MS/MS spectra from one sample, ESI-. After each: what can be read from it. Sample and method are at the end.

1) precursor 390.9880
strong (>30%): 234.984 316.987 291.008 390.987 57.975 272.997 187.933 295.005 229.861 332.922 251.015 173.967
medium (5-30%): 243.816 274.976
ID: Likely inorganic or metal-containing ion. (p = 0.80). Collision energy 25.

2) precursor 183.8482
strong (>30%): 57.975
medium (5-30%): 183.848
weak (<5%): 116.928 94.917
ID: Likely inorganic or metal-containing ion. This scan alone may not settle the call. (p = 0.78). Collision energy 25.

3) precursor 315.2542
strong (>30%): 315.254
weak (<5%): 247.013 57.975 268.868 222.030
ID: Best ion formula, uncertain: C18H35O4-. Collision energy 10.

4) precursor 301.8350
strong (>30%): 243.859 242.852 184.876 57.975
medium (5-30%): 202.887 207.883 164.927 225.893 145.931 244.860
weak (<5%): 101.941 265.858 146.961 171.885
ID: Likely inorganic or metal-containing ion. (p = 0.80). Collision energy 30.

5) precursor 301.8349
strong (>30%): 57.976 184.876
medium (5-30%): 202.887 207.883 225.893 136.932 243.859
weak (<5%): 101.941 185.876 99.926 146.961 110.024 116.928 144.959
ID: Likely inorganic or metal-containing ion. (p = 0.65). Collision energy 50.

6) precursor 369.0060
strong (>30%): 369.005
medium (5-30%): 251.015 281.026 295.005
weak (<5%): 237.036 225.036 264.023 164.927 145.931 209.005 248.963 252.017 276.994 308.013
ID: Likely inorganic or metal-containing ion. This scan alone may not settle the call. (p = 0.78). Collision energy 20.

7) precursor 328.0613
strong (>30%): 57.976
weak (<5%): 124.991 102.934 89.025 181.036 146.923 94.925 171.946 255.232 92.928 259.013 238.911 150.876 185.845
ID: Likely inorganic or metal-containing ion. (p = 0.80). Collision energy 30.

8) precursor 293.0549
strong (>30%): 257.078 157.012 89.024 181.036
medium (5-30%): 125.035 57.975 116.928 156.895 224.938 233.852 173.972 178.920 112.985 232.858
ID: Tentatively 5-Methyluridine, Cc1cn(C2OC(CO)C(O)C2O)c(=O)[nH]c1=O (C10H14N2O6, [M+Cl]-). Collision energy 20.

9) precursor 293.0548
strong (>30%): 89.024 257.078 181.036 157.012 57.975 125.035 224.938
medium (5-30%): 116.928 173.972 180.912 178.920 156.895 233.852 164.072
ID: Tentatively 5-Methyluridine, Cc1cn(C2OC(CO)C(O)C2O)c(=O)[nH]c1=O (C10H14N2O6, [M+Cl]-). Collision energy 25.

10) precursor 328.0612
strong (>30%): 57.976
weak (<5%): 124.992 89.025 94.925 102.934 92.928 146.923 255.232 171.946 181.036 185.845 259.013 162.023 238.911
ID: Likely inorganic or metal-containing ion. (p = 0.80). Collision energy 25.

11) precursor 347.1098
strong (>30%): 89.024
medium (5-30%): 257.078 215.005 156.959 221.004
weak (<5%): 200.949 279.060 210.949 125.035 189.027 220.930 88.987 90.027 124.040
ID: Ranked ion formulas (unconfirmed): C13H19N2O9- (score 0.45, explains 55%). By mass alone: 89.024 C3H5O3-. Commonly read as 89.024 (lactate), though other structures fit. Collision energy 25.

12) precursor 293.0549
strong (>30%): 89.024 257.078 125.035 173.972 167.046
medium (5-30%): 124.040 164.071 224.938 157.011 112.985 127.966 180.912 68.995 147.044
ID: Tentatively 5-Methyluridine, Cc1cn(C2OC(CO)C(O)C2O)c(=O)[nH]c1=O (C10H14N2O6, [M+Cl]-). (p = 0.59). Collision energy 30.
Peak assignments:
- m/z 89.024 C3H5O3-
- m/z 124.040 C6H6NO2-
- m/z 125.035 C5H5N2O2-
- m/z 147.044 C9H7O2-
- m/z 164.071 C9H10NO2-
- m/z 167.046 C7H7N2O3-
- m/z 173.972 C6H3ClO4-•
- m/z 257.078 C10H13N2O6- loss of HCl
Possible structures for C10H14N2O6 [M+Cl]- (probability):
- 5-Methyluridine, Cc1cn(C2OC(CO)C(O)C2O)c(=O)[nH]c1=O (59%)
- Cc1cn(C2COC(CO)(CO)O2)c(=O)[nH]c1=O (8%)
- Cc1cc(=O)[nH]c(=O)n1C1OC(CO)C(O)C1O (5%)
- Cc1cn(C2OCC(O)(CO)C2O)c(=O)[nH]c1=O (5%)
- none of these (23%)

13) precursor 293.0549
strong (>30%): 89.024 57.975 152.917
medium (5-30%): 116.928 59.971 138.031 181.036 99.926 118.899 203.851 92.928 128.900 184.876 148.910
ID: Likely inorganic or metal-containing ion. (p = 0.65). Collision energy 50.

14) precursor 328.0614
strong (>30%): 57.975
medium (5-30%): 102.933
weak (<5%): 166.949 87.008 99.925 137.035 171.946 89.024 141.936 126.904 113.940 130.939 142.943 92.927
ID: Likely inorganic or metal-containing ion. (p = 0.80). Collision energy 50.

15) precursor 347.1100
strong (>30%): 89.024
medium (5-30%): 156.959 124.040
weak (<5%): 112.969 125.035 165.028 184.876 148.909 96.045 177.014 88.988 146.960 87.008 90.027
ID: Ranked ion formulas (unconfirmed): C13H19N2O9- (score 0.33, explains 53%). By mass alone: 124.040 C6H6NO2-, 89.024 C3H5O3-. Commonly read as 89.024 (lactate), though other structures fit. Collision energy 50.

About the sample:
Species named by the depositors: Homo sapiens
Title: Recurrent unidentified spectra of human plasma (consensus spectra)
